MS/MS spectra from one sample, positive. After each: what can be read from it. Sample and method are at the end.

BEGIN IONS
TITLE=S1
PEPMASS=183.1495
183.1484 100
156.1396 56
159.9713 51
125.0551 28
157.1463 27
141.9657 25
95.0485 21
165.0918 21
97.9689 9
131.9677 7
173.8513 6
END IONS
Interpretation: Composition C10H19N2O+; not identified further. A better scan would help confirm this. tR 3.2 min.

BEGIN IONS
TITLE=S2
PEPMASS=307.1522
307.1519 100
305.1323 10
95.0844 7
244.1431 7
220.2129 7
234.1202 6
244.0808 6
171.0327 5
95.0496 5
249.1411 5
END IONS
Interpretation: Tentative composition C15H24NaO5+. A better scan would help confirm this. tR 3.1 min.

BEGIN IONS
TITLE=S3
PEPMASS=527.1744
181.0495 100 C9H9O4+
185.0809 32 C9H13O4+
182.0526 13
199.0630 13
343.0998 11 C15H19O9+
325.0895 7 C15H17O8+
344.1064 5
155.0709 5 C8H11O3+
275.0906 3
241.0620 3
283.0851 2
END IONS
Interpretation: [M+H]+ of C24H30O13; a weak lead is COc1cc(C(=O)OCC2OC(Oc3cc(OC)c(OC)c(OC)c3)C(O)C(O)C2O)cc(OC)c1O or something close to it. Likely class: Tannins. tR 3.2 min.
Chance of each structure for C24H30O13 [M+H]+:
  COc1cc(C(=O)OCC2OC(Oc3cc(OC)c(OC)c(OC)c3)C(O)C(O)C2O)cc(OC)c1O, p=12%
  COc1cc(OC)c(OC2OC(COC(=O)c3cc(OC)c(O)c(OC)c3)C(O)C(O)C2O)c(OC)c1 (in silico), p=4%
  something else, p=84%

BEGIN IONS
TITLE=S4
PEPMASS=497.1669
151.0389 100 C8H7O3+
185.0792 56 C9H13O4+
169.0515 38
313.0939 31 C14H17O8+
295.0781 31
465.3147 12
119.0885 12
279.1545 11
231.0609 11
494.3175 11
184.0737 10
231.2078 10
239.2256 9
300.1445 9
253.0746 9
439.2059 9
495.1038 9
127.0399 9 C6H7O3+
244.9078 9
217.1281 8
407.2615 8
297.1320 8 C15H21O6+
END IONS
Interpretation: Tentative composition C23H29O12+. tR 3.3 min.
Chance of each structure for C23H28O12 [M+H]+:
  COc1cc(C(=O)OCC2OC(Oc3cc(OC)c(OC)c(OC)c3)C(O)C(O)C2O)ccc1O, p=12%
  something else, p=88%

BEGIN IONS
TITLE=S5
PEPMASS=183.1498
183.1491 100 precursor
156.1378 57 C9H18NO+ (HCN lost)
157.1438 15
159.9707 12
123.0799 9 C8H11O+ (C2H8N2 lost)
97.9685 8
178.9444 8
131.9700 8
END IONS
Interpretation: C10H19N2O+; most likely C10H18N2O as [M+H]+. No structure assigned. A better scan would help confirm this. tR 3.3 min.

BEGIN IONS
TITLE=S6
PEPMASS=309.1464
309.1435 100 precursor
291.1328 85 C15H19N2O4+ (H2O lost)
264.2404 11
275.1981 10
256.1814 9
292.1394 9
263.0895 8 C14H15O5+ (CH6N2 lost)
285.1100 8
269.2426 8
181.0504 7 C9H9O4+
304.1845 6
199.1519 6
290.1490 5
307.1430 4
124.0816 4
247.1478 4
291.3436 4
211.1259 4
275.1656 4
193.9084 3
291.1892 2
END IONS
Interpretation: C15H21N2O5+; most likely C15H20N2O5 as [M+H]+. No structure assigned. A better scan would help confirm this. tR 3.2 min.

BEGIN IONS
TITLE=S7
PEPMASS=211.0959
149.0597 100 C9H9O2+ (*CCOC(=O)c1ccccc1)
105.0322 30 C7H5O+ benzoyl
150.0636 16
195.1186 6
182.0374 4
108.0893 4
109.0920 4
123.0469 3
211.0948 3 precursor
104.9311 2
END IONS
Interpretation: Likely 2-(2-Hydroxyethoxy)ethyl benzoate, O=C(OCCOCCO)c1ccccc1 (C11H14O4, [M+H]+). Likely class: Benzene and substituted derivatives. A better scan would help confirm this. tR 3.3 min.
Chance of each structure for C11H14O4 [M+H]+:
  2-(2-Hydroxyethoxy)ethyl benzoate, O=C(OCCOCCO)c1ccccc1, p=77%
  something else, p=23%

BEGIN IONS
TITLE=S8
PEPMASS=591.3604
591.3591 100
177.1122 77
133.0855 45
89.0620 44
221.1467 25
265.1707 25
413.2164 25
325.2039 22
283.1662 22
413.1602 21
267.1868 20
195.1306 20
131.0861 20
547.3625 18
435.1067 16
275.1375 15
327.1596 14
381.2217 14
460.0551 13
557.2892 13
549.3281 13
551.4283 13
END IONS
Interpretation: Tentative composition C26H55O14+. A better scan would help confirm this. Some main peaks are unassigned, so the spectrum may be mixed. tR 3.0 min.

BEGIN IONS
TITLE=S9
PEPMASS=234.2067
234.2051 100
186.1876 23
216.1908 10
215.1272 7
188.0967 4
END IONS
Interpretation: Composition C12H28NO3+; not identified further. A better scan would help confirm this. tR 3.3 min.

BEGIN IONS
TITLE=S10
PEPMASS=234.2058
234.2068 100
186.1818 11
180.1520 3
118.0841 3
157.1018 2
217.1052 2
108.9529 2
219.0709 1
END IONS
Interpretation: Composition C12H28NO3+; not identified further. A better scan would help confirm this. tR 3.4 min.

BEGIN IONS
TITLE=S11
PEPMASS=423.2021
167.0706 100 C9H11O3+
355.1573 15
405.1902 12 C22H29O7+ (H2O lost)
237.1116 9 C13H17O4+
163.0744 9 C10H11O2+
387.1821 7 C22H27O6+ (2 H2O lost)
193.0841 7 C11H13O3+
233.1171 6 C14H17O3+
421.1956 6
406.1944 5
187.0749 5 C12H11O2+
168.0689 4
179.0706 4 C10H11O3+
388.1757 4
235.1248 4
356.1573 4
133.0843 4
136.0832 4
169.0114 3
251.1208 3
297.1031 3
132.0974 3
END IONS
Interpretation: [M+H]+ of C22H30O8; best candidate, uncertain: 5,5'-Dimethoxysecoisolariciresinol, COc1cc(CC(CO)C(CO)Cc2cc(OC)c(O)c(OC)c2)cc(OC)c1O. Likely class: Dibenzylbutane lignans. tR 3.0 min.
Chance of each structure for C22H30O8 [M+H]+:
  5,5'-Dimethoxysecoisolariciresinol, COc1cc(CC(CO)C(CO)Cc2cc(OC)c(O)c(OC)c2)cc(OC)c1O, p=54%
  something else, p=46%

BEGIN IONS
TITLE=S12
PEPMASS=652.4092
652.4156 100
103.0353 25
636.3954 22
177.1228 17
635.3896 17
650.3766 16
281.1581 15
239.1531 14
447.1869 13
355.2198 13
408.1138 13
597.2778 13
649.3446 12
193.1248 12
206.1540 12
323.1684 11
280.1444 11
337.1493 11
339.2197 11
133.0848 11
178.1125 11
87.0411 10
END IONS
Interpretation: Composition C28H62NO15+; not identified further. A better scan would help confirm this. tR 3.0 min.

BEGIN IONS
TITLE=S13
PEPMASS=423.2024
167.0702 100 C9H11O3+
387.1825 29 C22H27O6+ (2 H2O lost)
405.1931 26 C22H29O7+ (H2O lost)
163.0753 19 C10H11O2+
181.0855 14 C10H13O3+
233.1194 14
178.0959 13
423.2075 13
193.0904 12
222.1021 12
355.1458 11
226.0877 10
139.0876 10
241.1806 9 C14H25O3+
132.0615 9
161.0953 8 C11H13O+
158.0678 8
421.2138 8
205.0889 8
208.0724 7
240.0825 7
143.0636 7
END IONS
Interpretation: C22H31O8+; most likely C22H30O8 as [M+H]+. No structure assigned. tR 3.1 min.
Chance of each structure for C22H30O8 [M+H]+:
  5,5'-Dimethoxysecoisolariciresinol, COc1cc(CC(CO)C(CO)Cc2cc(OC)c(O)c(OC)c2)cc(OC)c1O, p=38%
  1,4-bis(3,4,5-trimethoxyphenyl)butane-1,4-diol, COc1cc(C(O)CCC(O)c2cc(OC)c(OC)c(OC)c2)cc(OC)c1OC, p=4%
  something else, p=58%

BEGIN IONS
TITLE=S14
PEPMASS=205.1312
205.1323 100 precursor
178.1198 25 C9H17NNaO+ (HCN lost)
105.0309 8 C5H6NaO+
145.0625 2 C8H10NaO+ (C2H8N2 lost)
END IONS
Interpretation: Composition C10H18N2NaO+; not identified further. A better scan would help confirm this. tR 3.3 min.

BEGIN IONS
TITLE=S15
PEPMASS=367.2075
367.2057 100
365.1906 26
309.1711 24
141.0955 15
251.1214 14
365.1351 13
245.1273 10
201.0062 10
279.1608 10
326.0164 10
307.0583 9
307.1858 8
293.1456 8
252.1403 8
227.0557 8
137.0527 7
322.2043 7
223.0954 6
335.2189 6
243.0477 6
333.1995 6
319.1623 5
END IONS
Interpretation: Tentative composition C18H32NaO6+. A better scan would help confirm this. tR 3.3 min.

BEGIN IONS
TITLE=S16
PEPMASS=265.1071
205.0849 100 C12H13O3+ (C2H4O2 lost)
190.0621 44
217.0886 35
173.0590 33 C11H9O2+ (C3H8O3 lost)
218.0914 25
236.1044 17
222.1836 16
205.1281 15
265.1048 14 precursor
247.0999 14
249.1455 14
174.0677 13
204.0676 12
173.0400 12
235.0977 12 C13H15O4+ (CH2O lost)
263.1291 12
203.0710 9 C12H11O3+ (C2H6O2 lost)
219.1210 8
97.9026 5
157.0650 5 C11H9O+
END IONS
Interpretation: Composition C14H17O5+; not identified further. A better scan would help confirm this. tR 3.0 min.

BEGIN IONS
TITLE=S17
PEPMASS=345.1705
177.0893 100 C11H13O2+
163.0744 88 C10H11O2+
221.1163 42 C13H17O3+
291.1035 35
164.0844 25
181.0492 25 C9H9O4+
235.0809 25
284.2627 24
195.0951 23
167.1420 22 C11H19O+
216.9457 20
312.2144 19
263.2334 19
208.1483 18
326.1728 18
151.0746 18 C9H11O2+
197.1208 18
323.2350 17
222.1146 13
223.1017 10
213.1628 4 C16H21+
END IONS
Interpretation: C20H25O5+; most likely C20H24O5 as [M+H]+. No structure assigned. tR 3.1 min.

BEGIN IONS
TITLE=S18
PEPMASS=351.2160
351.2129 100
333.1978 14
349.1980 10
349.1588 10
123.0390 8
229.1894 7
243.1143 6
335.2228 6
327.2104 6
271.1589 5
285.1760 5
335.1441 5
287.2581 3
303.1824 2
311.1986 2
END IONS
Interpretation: Tentative composition C20H31O5+. A better scan would help confirm this. tR 3.3 min.

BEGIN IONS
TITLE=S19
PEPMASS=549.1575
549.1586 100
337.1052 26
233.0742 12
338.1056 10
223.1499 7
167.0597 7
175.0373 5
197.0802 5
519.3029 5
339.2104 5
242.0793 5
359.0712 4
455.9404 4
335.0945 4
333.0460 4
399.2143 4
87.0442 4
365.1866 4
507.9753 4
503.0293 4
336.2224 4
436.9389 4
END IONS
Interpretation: Tentative composition C24H30NaO13+. A better scan would help confirm this. tR 3.3 min.

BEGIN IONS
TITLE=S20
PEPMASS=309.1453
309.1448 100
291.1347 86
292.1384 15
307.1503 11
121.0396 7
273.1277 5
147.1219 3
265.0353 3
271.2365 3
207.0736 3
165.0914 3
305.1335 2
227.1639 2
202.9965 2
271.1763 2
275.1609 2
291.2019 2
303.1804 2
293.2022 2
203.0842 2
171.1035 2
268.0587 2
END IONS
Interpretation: Losses from the precursor: H2O to 291.1347. Formula candidates: C15H21N2O5+, score 0.45. tR 3.2 min.

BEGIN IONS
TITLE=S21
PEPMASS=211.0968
149.0606 100 C9H9O2+ (*CCOC(=O)c1ccccc1)
105.0333 54 C7H5O+ benzoyl
150.0614 24
211.0979 7 precursor
193.1101 6
147.0901 6
175.1199 3
123.1120 3
END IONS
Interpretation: Likely 2-(2-Hydroxyethoxy)ethyl benzoate, O=C(OCCOCCO)c1ccccc1 (C11H14O4, [M+H]+). Likely class: Benzene and substituted derivatives. tR 3.3 min.
Chance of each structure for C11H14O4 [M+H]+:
  2-(2-Hydroxyethoxy)ethyl benzoate, O=C(OCCOCCO)c1ccccc1, p=75%
  something else, p=25%

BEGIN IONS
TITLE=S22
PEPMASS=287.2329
184.1705 100 C11H22NO+ (*CCCNC(=O)CCCCCCC)
287.2326 29 precursor
185.1746 13
107.0707 4 C4H11O3+
253.1488 4
164.1112 4
109.1027 3
97.0653 3
285.1335 3
125.0969 3
END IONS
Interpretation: Likely carboxymethyl-dimethyl-[3-(octanoylamino)propyl]azanium, CCCCCCCC(=O)NCCC[N+](C)(C)CC(=O)[O-] (C15H30N2O3, [M+H]+). tR 3.3 min.
Chance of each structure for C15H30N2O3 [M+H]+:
  carboxymethyl-dimethyl-[3-(octanoylamino)propyl]azanium, CCCCCCCC(=O)NCCC[N+](C)(C)CC(=O)[O-], p=80%
  something else, p=20%

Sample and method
Organism: Homo sapiens
Acquired on: maXis
Preparation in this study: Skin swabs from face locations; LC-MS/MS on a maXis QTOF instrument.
Treatment: Colgate facial cleanser
Time: day 14, 88 hours after use
Material: facial skin swab
Dataset: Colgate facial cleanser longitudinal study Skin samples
Keywords: Facial cleanser, skin, temporal
